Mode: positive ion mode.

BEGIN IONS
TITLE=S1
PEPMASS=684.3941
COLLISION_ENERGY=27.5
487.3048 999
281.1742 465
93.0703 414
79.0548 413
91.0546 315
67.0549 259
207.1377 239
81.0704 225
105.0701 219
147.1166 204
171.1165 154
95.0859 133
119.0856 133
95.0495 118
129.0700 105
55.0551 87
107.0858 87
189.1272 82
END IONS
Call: C35H58NO12+; most likely C35H54O12 as [M+NH4]+. No structure assigned.
Peaks: 55.0551 C4H7+; 67.0549 C5H7+; 79.0548 C6H7+; 81.0704 C6H9+; 91.0546 C7H7+; 93.0703 C7H9+; 95.0495 C6H7O+; 95.0859 C7H11+; 105.0701 C8H9+; 107.0858 C8H11+; 119.0856 C9H11+; 129.0700 C10H9+; 147.1166 C11H15+; 171.1165 C13H15+; 189.1272 C13H17O+; 207.1377 C13H19O2+; 281.1742 C16H25O4+; 487.3048 C29H43O6+

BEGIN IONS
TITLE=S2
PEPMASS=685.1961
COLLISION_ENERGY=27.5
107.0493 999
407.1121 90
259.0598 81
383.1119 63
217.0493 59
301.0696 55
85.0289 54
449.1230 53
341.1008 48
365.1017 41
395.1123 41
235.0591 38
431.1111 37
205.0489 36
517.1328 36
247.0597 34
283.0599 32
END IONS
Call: C30H37O18+; most likely C30H36O18 as [M+H]+. No structure assigned.
Possible structures for C30H36O18 [M+H]+ (probability): 11% O=C(O)CC(=O)OCC1OC(c2c(O)c(C(=O)CCc3ccc(O)cc3)c(O)c(C3OC(CO)C(O)C(O)C3O)c2O)C(O)C(O)C1O (in silico); 89% something else
Peaks: 85.0289 C4H5O2+; 107.0493 C7H7O+; 217.0493 C12H9O4+; 259.0598 C14H11O5+; 301.0696 C16H13O6+; 341.1008 C19H17O6+; 365.1017 C21H17O6+; 383.1119 C21H19O7+; 395.1123 C22H19O7+

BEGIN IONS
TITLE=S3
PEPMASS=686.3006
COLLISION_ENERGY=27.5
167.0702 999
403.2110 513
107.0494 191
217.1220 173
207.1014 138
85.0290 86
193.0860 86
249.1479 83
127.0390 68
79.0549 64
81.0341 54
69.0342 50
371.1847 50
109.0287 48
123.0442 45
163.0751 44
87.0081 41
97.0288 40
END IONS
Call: Best ion formula, uncertain: C32H48NO15+.
Peaks: 69.0342 C4H5O+; 79.0549 C6H7+; 81.0341 C5H5O+; 85.0290 C4H5O2+; 87.0081 C3H3O3+; 97.0288 C5H5O2+; 107.0494 C7H7O+; 109.0287 C6H5O2+; 123.0442 C7H7O2+; 127.0390 C6H7O3+; 163.0751 C10H11O2+; 167.0702 C9H11O3+; 193.0860 C11H13O3+; 207.1014 C12H15O3+; 217.1220 C14H17O2+; 249.1479 C15H21O3+; 371.1847 C22H27O5+; 403.2110 C23H31O6+

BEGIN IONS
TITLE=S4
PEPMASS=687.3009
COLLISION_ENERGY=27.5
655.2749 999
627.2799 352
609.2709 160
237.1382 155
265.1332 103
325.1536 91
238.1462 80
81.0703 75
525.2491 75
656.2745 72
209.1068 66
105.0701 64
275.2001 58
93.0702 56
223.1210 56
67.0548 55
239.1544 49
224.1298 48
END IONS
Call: C37H43N4O9+; most likely C37H42N4O9 as [M+H]+. No structure assigned.
Peaks: 67.0548 C5H7+; 81.0703 C6H9+; 93.0702 C7H9+; 105.0701 C8H9+; 209.1068 C14H13N2+; 237.1382 C16H17N2+; 239.1544 C16H19N2+; 265.1332 C17H17N2O+; 275.2001 C18H27O2+; 325.1536 C19H21N2O3+; 525.2491 C31H33N4O4+; 609.2709 C35H37N4O6+ (C2H6O3 lost); 627.2799 C35H39N4O7+ (C2H4O2 lost); 655.2749 C36H39N4O8+ (CH4O lost)

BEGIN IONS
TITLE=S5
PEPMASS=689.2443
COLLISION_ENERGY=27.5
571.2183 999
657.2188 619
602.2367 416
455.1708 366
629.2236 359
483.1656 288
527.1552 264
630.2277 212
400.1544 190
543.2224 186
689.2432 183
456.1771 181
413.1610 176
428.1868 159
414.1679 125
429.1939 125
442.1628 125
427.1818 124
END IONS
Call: Precursor loses CH4O to 657.2188, C2H4O2 to 629.2236. Formula: undetermined. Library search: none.

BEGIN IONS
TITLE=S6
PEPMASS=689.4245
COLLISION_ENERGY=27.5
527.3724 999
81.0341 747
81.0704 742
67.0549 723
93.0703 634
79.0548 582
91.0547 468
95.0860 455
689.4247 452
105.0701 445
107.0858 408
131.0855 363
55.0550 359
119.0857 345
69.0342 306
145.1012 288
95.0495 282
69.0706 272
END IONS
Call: Precursor loses C6H10O5 to 527.3724. Formula candidates: C39H61O10+, score 0.78. Top candidate: [M+H]+ of C39H60O10. Under C39H61O10+: assigned ions: 527.3724 C33H51O5+, 145.1012 C11H13+, 131.0855 C10H11+, 119.0857 C9H11+, 107.0858 C8H11+, 105.0701 C8H9+, 95.0860 C7H11+, 95.0495 C6H7O+, 93.0703 C7H9+, 91.0547 C7H7+, 81.0704 C6H9+, 81.0341 C5H5O+, 79.0548 C6H7+, 69.0706 C5H9+, 69.0342 C4H5O+, 67.0549 C5H7+, 55.0550 C4H7+. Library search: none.

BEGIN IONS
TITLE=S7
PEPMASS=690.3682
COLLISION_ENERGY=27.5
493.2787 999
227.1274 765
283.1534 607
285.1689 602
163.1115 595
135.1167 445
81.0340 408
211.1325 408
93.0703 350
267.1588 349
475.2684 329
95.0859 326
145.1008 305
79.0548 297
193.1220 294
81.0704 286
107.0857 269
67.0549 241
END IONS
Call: Tentatively the lipid MGDG 24:5;O4 (C33H52O14, [M+NH4]+).
Peaks: 67.0549 C5H7+; 79.0548 C6H7+; 81.0340 C5H5O+; 81.0704 C6H9+; 93.0703 C7H9+; 95.0859 C7H11+; 107.0857 C8H11+; 135.1167 C10H15+; 145.1008 C11H13+; 163.1115 C11H15O+; 193.1220 C12H17O2+; 211.1325 C12H19O3+; 227.1274 C12H19O4+; 267.1588 C15H23O4+; 283.1534 C15H23O5+; 285.1689 C15H25O5+; 493.2787 C27H41O8+

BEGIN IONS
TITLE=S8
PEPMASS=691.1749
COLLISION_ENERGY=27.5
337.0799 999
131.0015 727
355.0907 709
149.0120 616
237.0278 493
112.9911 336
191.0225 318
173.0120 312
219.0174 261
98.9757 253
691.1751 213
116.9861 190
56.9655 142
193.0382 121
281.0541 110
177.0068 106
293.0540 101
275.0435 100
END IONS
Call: Formula candidates: C25H41O18P2+, score 0.64. Top candidate: [M+H]+ of C25H40O18P2. Under C25H41O18P2+: fragment formulas: 355.0907 C9H25O10P2+, 337.0799 C9H23O9P2+, 293.0540 C7H19O8P2+, 281.0541 C6H19O8P2+, 275.0435 C7H17O7P2+, 237.0278 C4H15O7P2+, 219.0174 C4H13O6P2+, 193.0382 C3H15O5P2+, 191.0225 C3H13O5P2+, 177.0068 C2H11O5P2+, 173.0120 C3H11O4P2+, 149.0120 CH11O4P2+, 131.0015 CH9O3P2+, 116.9861 H7O3P2+. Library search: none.

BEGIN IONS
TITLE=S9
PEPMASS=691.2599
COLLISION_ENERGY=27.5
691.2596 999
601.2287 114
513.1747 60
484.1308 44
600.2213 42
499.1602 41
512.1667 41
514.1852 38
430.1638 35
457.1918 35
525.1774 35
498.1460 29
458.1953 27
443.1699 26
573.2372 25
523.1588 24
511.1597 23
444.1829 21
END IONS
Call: Formula candidates: C35H39N4O11+, score 0.13. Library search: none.

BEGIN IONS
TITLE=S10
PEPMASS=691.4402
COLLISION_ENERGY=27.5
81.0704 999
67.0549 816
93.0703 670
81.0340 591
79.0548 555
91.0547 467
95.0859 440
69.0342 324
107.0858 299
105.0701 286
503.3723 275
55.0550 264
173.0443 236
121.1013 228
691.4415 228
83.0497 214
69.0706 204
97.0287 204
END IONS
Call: Best ion formula, uncertain: C39H63O10+.
Peaks: 55.0550 C4H7+; 67.0549 C5H7+; 69.0342 C4H5O+; 69.0706 C5H9+; 79.0548 C6H7+; 81.0340 C5H5O+; 81.0704 C6H9+; 83.0497 C5H7O+; 91.0547 C7H7+; 93.0703 C7H9+; 95.0859 C7H11+; 97.0287 C5H5O2+; 105.0701 C8H9+; 107.0858 C8H11+; 121.1013 C9H13+; 173.0443 C7H9O5+; 503.3723 C31H51O5+; 691.4415 C39H63O10+ precursor

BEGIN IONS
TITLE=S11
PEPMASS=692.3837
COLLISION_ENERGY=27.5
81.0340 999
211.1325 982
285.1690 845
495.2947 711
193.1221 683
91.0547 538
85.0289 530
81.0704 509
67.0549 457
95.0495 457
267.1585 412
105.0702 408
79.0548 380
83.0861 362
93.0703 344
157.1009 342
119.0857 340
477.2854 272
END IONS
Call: Tentatively the lipid MGDG 24:4;O4 (C33H54O14, [M+NH4]+).
Peaks: 67.0549 C5H7+; 79.0548 C6H7+; 81.0340 C5H5O+; 81.0704 C6H9+; 83.0861 C6H11+; 85.0289 C4H5O2+; 91.0547 C7H7+; 93.0703 C7H9+; 95.0495 C6H7O+; 105.0702 C8H9+; 119.0857 C9H11+; 157.1009 C12H13+; 193.1221 C12H17O2+; 211.1325 C12H19O3+; 267.1585 C15H23O4+; 285.1690 C15H25O5+; 495.2947 C27H43O8+

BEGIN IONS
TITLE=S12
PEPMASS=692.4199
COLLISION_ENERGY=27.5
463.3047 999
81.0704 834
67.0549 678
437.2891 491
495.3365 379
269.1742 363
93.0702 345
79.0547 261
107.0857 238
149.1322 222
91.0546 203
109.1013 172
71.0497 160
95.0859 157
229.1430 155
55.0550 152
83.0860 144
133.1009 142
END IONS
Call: Best ion formula, uncertain: C34H62NO13+.
Peaks: 55.0550 C4H7+; 67.0549 C5H7+; 71.0497 C4H7O+; 79.0547 C6H7+; 81.0704 C6H9+; 83.0860 C6H11+; 91.0546 C7H7+; 93.0702 C7H9+; 95.0859 C7H11+; 107.0857 C8H11+; 109.1013 C8H13+; 133.1009 C10H13+; 149.1322 C11H17+; 229.1430 C12H21O4+; 269.1742 C15H25O4+; 437.2891 C25H41O6+

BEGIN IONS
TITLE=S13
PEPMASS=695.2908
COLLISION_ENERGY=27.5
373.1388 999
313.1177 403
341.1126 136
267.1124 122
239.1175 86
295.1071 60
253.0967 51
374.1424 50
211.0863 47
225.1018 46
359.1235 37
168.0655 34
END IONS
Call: C35H43N4O11+; most likely C35H42N4O11 as [M+H]+. No structure assigned. Likely class: Tetrapyrroles and derivatives.
Peaks: 211.0863 C13H11N2O+; 225.1018 C14H13N2O+; 239.1175 C15H15N2O+; 253.0967 C15H13N2O2+; 267.1124 C16H15N2O2+; 295.1071 C17H15N2O3+; 313.1177 C17H17N2O4+; 341.1126 C18H17N2O5+; 373.1388 C19H21N2O6+

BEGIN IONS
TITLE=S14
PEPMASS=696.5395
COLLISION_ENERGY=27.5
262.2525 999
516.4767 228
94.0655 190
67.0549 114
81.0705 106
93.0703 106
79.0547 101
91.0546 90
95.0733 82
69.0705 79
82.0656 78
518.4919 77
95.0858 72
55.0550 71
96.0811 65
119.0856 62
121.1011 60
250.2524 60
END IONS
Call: Tentatively the lipid HexCer 34:3;O2 (C40H73NO8, [M+H]+).
Peaks: 55.0550 C4H7+; 67.0549 C5H7+; 69.0705 C5H9+; 79.0547 C6H7+; 81.0705 C6H9+; 82.0656 C5H8N+; 91.0546 C7H7+; 93.0703 C7H9+; 94.0655 C6H8N+; 95.0858 C7H11+; 96.0811 C6H10N+; 119.0856 C9H11+; 121.1011 C9H13+; 250.2524 C17H32N+; 262.2525 C18H32N+; 516.4767 C34H62NO2+; 518.4919 C34H64NO2+

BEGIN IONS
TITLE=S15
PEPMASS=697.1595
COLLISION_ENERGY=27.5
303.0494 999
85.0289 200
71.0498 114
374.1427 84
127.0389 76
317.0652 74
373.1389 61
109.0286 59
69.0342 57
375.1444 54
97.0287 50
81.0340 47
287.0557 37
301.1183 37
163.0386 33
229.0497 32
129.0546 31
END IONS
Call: [M+H]+ of C30H32O19; a weak lead is Quercetin 3-(6''-malonylneohesperidoside), CC1OC(OC2C(Oc3c(-c4ccc(O)c(O)c4)oc4cc(O)cc(O)c4c3=O)OC(COC(=O)CC(=O)O)C(O)C2O)C(O)C(O)C1O or something close to it.
Possible structures for C30H32O19 [M+H]+ (probability): 30% CC1OC(Oc2cc(O)c3c(=O)c(OC4OC(COC(=O)CC(=O)O)C(O)C(O)C4O)c(-c4ccc(O)c(O)c4)oc3c2)C(O)C(O)C1O; 24% Quercetin 3-(6''-malonylneohesperidoside), CC1OC(OC2C(Oc3c(-c4ccc(O)c(O)c4)oc4cc(O)cc(O)c4c3=O)OC(COC(=O)CC(=O)O)C(O)C2O)C(O)C(O)C1O; 46% something else
Peaks: 69.0342 C4H5O+; 71.0498 C4H7O+; 81.0340 C5H5O+; 85.0289 C4H5O2+; 97.0287 C5H5O2+; 109.0286 C6H5O2+; 127.0389 C6H7O3+; 303.0494 C15H11O7+; 317.0652 C16H13O7+; 375.1444 C20H23O7+

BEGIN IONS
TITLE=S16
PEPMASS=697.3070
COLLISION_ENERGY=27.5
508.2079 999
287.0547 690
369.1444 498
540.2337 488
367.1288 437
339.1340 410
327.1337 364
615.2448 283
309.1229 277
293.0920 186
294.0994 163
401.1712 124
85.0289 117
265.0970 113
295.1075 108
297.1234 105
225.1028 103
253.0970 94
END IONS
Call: Fragments with one fitting formula: 85.0289 C4H5O2+. Formula: undetermined. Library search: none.

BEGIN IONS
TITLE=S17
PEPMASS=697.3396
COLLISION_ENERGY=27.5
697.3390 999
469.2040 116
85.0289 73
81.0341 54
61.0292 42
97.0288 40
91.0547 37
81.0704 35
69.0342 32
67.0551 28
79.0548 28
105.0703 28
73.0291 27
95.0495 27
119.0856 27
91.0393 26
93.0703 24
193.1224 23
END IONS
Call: Tentatively the lipid MGDG 24:4;O4 (C33H54O14, [M+Na]+).
Peaks: 61.0292 C2H5O2+; 67.0551 C5H7+; 69.0342 C4H5O+; 73.0291 C3H5O2+; 79.0548 C6H7+; 81.0341 C5H5O+; 81.0704 C6H9+; 85.0289 C4H5O2+; 91.0393 C3H7O3+; 91.0547 C7H7+; 93.0703 C7H9+; 95.0495 C6H7O+; 97.0288 C5H5O2+; 105.0703 C8H9+; 119.0856 C9H11+; 193.1224 C12H17O2+; 469.2040 C21H34NaO10+; 697.3390 C33H54NaO14+ precursor

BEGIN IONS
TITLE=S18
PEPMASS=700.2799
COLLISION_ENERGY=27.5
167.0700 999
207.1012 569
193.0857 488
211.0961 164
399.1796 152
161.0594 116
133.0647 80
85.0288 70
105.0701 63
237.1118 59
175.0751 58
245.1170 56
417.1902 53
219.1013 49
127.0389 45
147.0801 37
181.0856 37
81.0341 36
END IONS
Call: C32H46NO16+; most likely C32H42O16 as [M+NH4]+. No structure assigned.
Peaks: 85.0288 C4H5O2+; 105.0701 C8H9+; 127.0389 C6H7O3+; 133.0647 C9H9O+; 161.0594 C10H9O2+; 167.0700 C9H11O3+; 175.0751 C11H11O2+; 193.0857 C11H13O3+; 207.1012 C12H15O3+; 211.0961 C11H15O4+; 219.1013 C13H15O3+; 237.1118 C13H17O4+; 245.1170 C15H17O3+; 399.1796 C23H27O6+; 417.1902 C23H29O7+

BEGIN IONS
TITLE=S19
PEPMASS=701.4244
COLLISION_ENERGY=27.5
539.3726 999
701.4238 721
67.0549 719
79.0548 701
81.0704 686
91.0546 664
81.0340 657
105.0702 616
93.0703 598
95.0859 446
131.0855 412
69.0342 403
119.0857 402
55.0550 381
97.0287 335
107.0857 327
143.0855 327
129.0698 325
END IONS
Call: Best ion formula, uncertain: C40H61O10+.
Peaks: 55.0550 C4H7+; 67.0549 C5H7+; 69.0342 C4H5O+; 79.0548 C6H7+; 81.0340 C5H5O+; 81.0704 C6H9+; 91.0546 C7H7+; 93.0703 C7H9+; 95.0859 C7H11+; 97.0287 C5H5O2+; 105.0702 C8H9+; 107.0857 C8H11+; 119.0857 C9H11+; 129.0698 C10H9+; 131.0855 C10H11+; 143.0855 C11H11+; 539.3726 C34H51O5+; 701.4238 C40H61O10+ precursor

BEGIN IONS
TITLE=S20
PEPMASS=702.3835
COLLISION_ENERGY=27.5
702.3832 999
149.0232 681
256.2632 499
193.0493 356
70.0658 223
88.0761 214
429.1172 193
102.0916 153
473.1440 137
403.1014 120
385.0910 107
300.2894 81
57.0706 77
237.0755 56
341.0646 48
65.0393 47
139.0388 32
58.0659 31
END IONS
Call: Fragments with one fitting formula: 102.0916 C5H12NO+, 88.0761 C4H10NO+. Formula candidates: C38H56NO11+, score 0.46. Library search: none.

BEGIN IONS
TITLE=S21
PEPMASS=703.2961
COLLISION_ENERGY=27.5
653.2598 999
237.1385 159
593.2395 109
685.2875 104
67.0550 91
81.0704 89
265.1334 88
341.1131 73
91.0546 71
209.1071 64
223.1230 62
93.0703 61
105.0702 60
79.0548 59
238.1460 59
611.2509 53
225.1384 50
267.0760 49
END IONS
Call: Precursor loses H2O to 685.2875. Fragments with one fitting formula: 105.0702 C8H9+, 93.0703 C7H9+, 91.0546 C7H7+, 81.0704 C6H9+, 79.0548 C6H7+. Formula candidates: C37H43N4O10+, score 0.15. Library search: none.

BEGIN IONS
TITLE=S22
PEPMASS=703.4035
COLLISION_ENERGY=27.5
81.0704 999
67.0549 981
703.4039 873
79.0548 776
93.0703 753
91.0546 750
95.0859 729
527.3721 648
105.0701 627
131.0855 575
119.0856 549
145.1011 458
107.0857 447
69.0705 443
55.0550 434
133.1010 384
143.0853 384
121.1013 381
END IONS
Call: Precursor loses C6H8O6 to 527.3721. Fragments with one fitting formula: 145.1011 C11H13+, 143.0853 C11H11+, 133.1010 C10H13+, 131.0855 C10H11+, 121.1013 C9H13+, 119.0856 C9H11+, 107.0857 C8H11+, 105.0701 C8H9+, 95.0859 C7H11+, 93.0703 C7H9+, 91.0546 C7H7+, 81.0704 C6H9+, 79.0548 C6H7+. Commonly read as 91.0546 (benzyl or tropylium), though other structures fit. Formula: undetermined. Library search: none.

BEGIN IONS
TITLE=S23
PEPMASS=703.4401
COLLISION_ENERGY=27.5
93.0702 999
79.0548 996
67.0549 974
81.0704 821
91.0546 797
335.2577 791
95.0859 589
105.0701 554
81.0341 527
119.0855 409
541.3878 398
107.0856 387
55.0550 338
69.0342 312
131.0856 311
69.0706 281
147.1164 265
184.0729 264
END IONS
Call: Precursor loses C6H10O5 to 541.3878. Fragments with one fitting formula: 147.1164 C11H15+, 131.0856 C10H11+, 119.0855 C9H11+, 107.0856 C8H11+, 105.0701 C8H9+, 95.0859 C7H11+, 93.0702 C7H9+, 91.0546 C7H7+, 81.0704 C6H9+, 81.0341 C5H5O+, 79.0548 C6H7+. Commonly read as 91.0546 (benzyl or tropylium), though other structures fit. Formula: undetermined. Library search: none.

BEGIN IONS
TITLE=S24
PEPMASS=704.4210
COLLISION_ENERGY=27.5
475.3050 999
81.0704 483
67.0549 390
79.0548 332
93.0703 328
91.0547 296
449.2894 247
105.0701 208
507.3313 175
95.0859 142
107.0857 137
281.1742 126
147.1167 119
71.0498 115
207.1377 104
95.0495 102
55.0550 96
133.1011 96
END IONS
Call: Ion formula C35H62NO13+; adduct and structure open.
Peaks: 55.0550 C4H7+; 67.0549 C5H7+; 71.0498 C4H7O+; 79.0548 C6H7+; 81.0704 C6H9+; 91.0547 C7H7+; 93.0703 C7H9+; 95.0495 C6H7O+; 95.0859 C7H11+; 105.0701 C8H9+; 107.0857 C8H11+; 133.1011 C10H13+; 147.1167 C11H15+; 207.1377 C13H19O2+; 281.1742 C16H25O4+; 449.2894 C26H41O6+; 507.3313 C29H47O7+

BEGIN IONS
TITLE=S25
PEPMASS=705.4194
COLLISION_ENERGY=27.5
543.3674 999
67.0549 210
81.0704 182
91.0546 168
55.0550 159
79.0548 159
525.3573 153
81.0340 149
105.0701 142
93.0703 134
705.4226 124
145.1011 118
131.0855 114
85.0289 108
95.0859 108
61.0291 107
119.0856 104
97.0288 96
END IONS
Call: Precursor loses C6H10O5 to 543.3674, C6H12O6 to 525.3573. Formula candidates: C39H61O11+, score 0.76. Top candidate: [M+H]+ of C39H60O11. Under C39H61O11+: assigned ions: 543.3674 C33H51O6+, 525.3573 C33H49O5+, 145.1011 C11H13+, 131.0855 C10H11+, 119.0856 C9H11+, 105.0701 C8H9+, 97.0288 C5H5O2+, 95.0859 C7H11+, 93.0703 C7H9+, 91.0546 C7H7+, 85.0289 C4H5O2+, 81.0704 C6H9+, 81.0340 C5H5O+, 79.0548 C6H7+, 67.0549 C5H7+, 61.0291 C2H5O2+, 55.0550 C4H7+. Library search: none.

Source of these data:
Organism listed for the study: Dioscorea bulbifera
MS platform: Q Exactive
Dataset: Reference metabolome of Dioscorea bulbifera, several tissues, redundant spectra removed
